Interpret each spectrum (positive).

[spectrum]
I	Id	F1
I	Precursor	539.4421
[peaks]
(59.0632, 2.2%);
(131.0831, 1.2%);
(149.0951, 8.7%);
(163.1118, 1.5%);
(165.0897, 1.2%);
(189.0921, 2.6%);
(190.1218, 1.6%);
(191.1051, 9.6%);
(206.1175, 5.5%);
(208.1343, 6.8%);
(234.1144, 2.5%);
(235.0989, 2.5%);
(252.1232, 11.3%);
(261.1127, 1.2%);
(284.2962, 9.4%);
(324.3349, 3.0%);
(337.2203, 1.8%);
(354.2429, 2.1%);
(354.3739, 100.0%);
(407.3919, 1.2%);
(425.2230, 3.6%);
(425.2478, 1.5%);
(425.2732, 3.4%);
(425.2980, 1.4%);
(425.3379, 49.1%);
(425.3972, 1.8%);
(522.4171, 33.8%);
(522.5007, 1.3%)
Tentative composition C31H59N2O5+. tR 5.0 min.

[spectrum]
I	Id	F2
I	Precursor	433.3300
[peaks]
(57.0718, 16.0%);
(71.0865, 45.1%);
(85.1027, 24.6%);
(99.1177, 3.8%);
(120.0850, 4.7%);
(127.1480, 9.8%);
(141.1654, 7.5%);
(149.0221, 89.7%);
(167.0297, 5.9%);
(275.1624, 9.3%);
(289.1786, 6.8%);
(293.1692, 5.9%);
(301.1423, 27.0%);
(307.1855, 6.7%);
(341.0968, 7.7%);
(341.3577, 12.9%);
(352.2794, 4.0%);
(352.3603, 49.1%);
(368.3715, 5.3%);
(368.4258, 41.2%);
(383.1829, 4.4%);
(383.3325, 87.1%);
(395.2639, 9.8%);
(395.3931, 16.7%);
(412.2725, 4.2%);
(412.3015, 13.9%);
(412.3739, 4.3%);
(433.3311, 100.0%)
Tentative composition C27H45O4+. tR 5.0 min.

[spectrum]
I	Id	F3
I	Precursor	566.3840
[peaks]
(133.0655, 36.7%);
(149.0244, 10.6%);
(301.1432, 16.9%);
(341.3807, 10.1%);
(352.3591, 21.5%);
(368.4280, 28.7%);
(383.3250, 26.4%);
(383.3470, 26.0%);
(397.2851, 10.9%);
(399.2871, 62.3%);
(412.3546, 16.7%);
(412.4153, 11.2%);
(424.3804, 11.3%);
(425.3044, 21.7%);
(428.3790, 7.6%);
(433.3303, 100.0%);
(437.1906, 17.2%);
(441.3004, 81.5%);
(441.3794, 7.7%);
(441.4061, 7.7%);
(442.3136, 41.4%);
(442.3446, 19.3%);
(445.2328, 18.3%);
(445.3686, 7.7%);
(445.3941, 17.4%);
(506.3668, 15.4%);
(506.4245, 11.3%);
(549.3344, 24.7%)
Tentative composition C33H53NNaO5+. Another ion of the same compound would help confirm this. tR 5.0 min.

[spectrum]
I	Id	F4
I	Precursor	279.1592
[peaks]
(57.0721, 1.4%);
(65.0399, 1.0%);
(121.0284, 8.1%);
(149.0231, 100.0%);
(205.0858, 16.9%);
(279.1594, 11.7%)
Tentatively Dibutyl phthalate, CCCCOC(=O)c1ccccc1C(=O)OCCCC or a related isomer (C16H22O4, [M+H]+). tR 5.1 min.
Structure candidates for C16H22O4 [M+H]+, most likely first: Octyl hydrogen phthalate, CCCCCCCCOC(=O)c1ccccc1C(=O)O (0.30); Dibutyl phthalate, CCCCOC(=O)c1ccccc1C(=O)OCCCC (0.12); Diisobutyl phthalate, CC(C)COC(=O)c1ccccc1C(=O)OCC(C)C (0.05); Butyl isobutyl phthalate, CCCCOC(=O)c1ccccc1C(=O)OCC(C)C (0.04); none of these (0.49)

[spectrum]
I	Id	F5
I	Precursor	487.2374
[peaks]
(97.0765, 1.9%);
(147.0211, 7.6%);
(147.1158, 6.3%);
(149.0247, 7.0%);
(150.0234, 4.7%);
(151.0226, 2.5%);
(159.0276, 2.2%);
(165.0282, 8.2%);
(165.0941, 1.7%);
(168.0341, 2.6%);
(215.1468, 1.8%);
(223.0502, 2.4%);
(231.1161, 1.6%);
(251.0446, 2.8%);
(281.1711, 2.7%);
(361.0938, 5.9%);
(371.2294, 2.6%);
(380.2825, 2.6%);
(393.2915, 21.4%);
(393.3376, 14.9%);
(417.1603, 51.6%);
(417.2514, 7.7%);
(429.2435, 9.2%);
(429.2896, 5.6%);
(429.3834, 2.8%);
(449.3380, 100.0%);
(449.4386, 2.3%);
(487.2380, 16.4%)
Tentative composition C24H41O6P2+. A better scan would help confirm this. Some main peaks are unassigned, so the spectrum may be mixed. tR 5.1 min.

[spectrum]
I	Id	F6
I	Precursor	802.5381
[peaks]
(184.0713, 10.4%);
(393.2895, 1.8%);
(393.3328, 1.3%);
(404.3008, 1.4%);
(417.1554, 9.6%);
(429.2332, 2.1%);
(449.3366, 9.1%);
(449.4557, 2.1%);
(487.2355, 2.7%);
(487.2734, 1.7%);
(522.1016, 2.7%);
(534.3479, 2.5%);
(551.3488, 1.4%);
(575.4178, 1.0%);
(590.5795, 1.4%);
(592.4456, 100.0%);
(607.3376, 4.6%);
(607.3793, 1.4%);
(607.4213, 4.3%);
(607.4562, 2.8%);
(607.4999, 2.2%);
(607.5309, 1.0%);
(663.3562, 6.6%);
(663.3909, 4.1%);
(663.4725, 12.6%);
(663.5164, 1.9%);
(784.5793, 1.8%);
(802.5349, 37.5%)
Tentatively the lipid PC 38:7;O (C46H78NO9P, [M+H-H2O]+). tR 5.1 min.

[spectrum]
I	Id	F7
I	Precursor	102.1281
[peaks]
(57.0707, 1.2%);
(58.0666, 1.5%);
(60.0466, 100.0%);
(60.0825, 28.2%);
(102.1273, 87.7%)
Tentative composition C6H16N+. tR 5.1 min.

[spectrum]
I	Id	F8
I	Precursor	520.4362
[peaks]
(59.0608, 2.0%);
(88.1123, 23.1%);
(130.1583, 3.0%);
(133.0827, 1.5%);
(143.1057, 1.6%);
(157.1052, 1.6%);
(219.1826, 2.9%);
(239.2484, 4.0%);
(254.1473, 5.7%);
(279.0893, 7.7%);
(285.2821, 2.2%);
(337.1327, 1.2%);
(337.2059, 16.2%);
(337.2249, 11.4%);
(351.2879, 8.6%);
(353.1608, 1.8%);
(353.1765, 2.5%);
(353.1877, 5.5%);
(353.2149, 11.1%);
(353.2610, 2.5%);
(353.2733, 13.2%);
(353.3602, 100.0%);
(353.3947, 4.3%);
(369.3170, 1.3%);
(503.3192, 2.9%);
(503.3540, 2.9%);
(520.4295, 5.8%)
Tentative composition C32H58NO4+. A better scan would help confirm this. tR 5.2 min.

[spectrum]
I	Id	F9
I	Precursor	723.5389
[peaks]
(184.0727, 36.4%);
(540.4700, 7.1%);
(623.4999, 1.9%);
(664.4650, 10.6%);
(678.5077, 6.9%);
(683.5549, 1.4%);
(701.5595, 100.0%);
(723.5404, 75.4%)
Neutral losses: C3H9N to 664.4650. Composition C39H77N2NaO6P+; not identified further. tR 5.2 min.

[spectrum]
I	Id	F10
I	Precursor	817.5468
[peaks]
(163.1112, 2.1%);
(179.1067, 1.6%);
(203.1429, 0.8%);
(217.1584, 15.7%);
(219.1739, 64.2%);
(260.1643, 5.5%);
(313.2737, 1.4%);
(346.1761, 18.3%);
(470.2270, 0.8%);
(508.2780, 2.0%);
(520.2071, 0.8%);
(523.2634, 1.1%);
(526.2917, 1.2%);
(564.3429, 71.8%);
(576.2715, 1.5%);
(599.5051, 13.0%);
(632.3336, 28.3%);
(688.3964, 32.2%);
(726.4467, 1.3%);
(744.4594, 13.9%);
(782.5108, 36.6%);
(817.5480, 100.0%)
Neutral losses: H2O + NH3 to 782.5108. Ion C48H73N4O7+, likely [M+NH4]+ of C48H69N3O7; structure open. tR 5.2 min.
Structure candidates for C48H69N3O7 [M+NH4]+, most likely first: CC(C)(C)c1cc(Cn2c(=O)n(Cc3cc(C(C)(C)C)c(O)c(C(C)(C)C)c3)c(=O)n(C(O)c3cc(C(C)(C)C)c(O)c(C(C)(C)C)c3)c2=O)cc(C(C)(C)C)c1O (in silico) (0.12); CC(C)(C)c1cc(Cn2c(=O)n(Cc3cc(C(C)(C)C)c(O)c(C(C)(C)C)c3)c(=O)n(Cc3cc(C(C)(C)C)c(O)c(C(C)(C)CO)c3)c2=O)cc(C(C)(C)C)c1O (in silico) (0.04); none of these (0.84)

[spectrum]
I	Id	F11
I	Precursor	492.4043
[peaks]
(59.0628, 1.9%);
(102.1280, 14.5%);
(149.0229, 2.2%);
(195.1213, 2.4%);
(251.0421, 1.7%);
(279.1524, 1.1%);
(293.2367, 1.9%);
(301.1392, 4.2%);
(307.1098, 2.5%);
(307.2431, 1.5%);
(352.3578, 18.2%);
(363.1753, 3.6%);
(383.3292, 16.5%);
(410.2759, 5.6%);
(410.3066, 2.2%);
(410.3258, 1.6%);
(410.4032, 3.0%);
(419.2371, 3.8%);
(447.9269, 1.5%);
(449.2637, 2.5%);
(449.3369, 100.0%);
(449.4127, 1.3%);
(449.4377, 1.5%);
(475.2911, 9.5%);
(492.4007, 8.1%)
Tentative composition C30H54NO4+. A better scan would help confirm this. Some main peaks are unassigned, so the spectrum may be mixed. tR 5.3 min.

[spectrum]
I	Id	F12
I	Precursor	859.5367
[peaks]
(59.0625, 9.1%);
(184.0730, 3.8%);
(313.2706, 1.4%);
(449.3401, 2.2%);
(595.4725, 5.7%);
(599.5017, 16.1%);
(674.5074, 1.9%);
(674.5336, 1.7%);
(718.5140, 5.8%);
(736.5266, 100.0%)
Ion C45H80O13P+, likely [M+H]+ of C45H79O13P; structure open. A better scan would help confirm this. tR 5.3 min.

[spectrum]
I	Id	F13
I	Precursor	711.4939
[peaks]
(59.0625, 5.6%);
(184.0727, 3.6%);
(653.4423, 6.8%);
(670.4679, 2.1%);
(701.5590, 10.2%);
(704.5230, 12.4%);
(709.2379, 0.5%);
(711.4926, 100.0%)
Tentative composition C42H67N2O7+. Another ion of the same compound would help confirm this. tR 5.3 min.

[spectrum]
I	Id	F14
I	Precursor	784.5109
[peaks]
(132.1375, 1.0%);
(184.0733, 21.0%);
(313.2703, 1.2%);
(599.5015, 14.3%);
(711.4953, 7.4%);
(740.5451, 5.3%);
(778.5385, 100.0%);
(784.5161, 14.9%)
Composition C42H75NO10P+; not identified further. Some main peaks are unassigned, so the spectrum may be mixed. tR 5.3 min.

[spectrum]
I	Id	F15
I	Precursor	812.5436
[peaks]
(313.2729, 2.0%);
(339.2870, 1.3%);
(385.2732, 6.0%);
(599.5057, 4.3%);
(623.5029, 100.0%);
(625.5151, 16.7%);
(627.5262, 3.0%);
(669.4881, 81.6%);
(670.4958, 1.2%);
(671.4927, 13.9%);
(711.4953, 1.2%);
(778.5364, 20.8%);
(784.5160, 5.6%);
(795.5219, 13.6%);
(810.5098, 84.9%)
Tentative composition C44H79NO10P+. A better scan would help confirm this. tR 5.3 min.

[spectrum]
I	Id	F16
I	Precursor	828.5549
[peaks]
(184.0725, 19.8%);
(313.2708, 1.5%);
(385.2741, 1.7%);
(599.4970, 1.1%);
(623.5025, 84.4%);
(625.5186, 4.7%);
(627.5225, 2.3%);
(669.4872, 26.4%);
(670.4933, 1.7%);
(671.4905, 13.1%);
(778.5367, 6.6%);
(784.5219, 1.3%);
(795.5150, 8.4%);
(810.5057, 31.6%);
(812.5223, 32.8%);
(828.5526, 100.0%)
Ion C48H79NO8P+, likely [M+H]+ of C48H78NO8P; structure open. tR 5.3 min.

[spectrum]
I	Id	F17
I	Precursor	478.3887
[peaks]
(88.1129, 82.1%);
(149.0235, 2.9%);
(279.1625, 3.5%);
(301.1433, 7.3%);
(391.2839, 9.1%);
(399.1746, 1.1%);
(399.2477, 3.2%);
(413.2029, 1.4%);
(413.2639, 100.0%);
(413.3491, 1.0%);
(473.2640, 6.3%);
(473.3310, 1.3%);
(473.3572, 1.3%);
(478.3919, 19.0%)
Tentative composition C29H52NO4+. A better scan would help confirm this. tR 5.4 min.

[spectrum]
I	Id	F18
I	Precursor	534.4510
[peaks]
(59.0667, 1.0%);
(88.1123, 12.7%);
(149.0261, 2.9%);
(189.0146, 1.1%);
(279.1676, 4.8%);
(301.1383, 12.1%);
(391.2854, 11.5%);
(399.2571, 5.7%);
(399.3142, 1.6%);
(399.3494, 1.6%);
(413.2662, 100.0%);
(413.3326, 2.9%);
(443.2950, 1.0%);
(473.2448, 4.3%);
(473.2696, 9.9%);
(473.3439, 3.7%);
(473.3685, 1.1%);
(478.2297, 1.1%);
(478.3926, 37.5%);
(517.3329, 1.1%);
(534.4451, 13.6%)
Tentative composition C33H60NO4+. A better scan would help confirm this. Some main peaks are unassigned, so the spectrum may be mixed. tR 5.4 min.

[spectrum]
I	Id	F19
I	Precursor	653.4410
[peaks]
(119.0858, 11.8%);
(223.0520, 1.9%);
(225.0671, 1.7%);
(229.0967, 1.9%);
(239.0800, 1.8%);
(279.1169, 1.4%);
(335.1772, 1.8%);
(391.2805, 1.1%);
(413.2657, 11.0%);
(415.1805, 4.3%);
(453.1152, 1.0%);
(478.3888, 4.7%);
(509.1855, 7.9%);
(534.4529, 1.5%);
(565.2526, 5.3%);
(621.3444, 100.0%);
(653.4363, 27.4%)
Tentative composition C40H61O7+. Another ion of the same compound would help confirm this. Some main peaks are unassigned, so the spectrum may be mixed. tR 5.4 min.

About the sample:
Run type: pooled QC
Data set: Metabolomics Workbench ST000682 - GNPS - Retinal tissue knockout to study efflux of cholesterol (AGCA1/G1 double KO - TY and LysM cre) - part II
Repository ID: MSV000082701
